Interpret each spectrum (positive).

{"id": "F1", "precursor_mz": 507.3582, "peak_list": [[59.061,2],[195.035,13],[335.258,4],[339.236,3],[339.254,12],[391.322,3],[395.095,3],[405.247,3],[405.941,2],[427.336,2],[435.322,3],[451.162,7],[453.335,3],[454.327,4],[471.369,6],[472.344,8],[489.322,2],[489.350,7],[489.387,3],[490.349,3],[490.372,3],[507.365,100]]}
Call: Precursor loses H2O to 489.350. By mass alone: 59.061 C2H7N2+. RT 52 s.

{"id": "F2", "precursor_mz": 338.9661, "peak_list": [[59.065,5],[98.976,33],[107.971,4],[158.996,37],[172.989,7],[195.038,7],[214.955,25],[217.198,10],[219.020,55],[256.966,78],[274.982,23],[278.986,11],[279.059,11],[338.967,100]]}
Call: Unassigned. RT 61 s.

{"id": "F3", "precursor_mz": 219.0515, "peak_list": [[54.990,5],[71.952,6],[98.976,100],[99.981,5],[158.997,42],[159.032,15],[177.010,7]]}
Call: Likely metal adduct ion. RT 63 s.

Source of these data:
Sample origin: Homo sapiens
Clinical group: healthy control
Material: fasted plasma
Method: positive mode QTOF
Study: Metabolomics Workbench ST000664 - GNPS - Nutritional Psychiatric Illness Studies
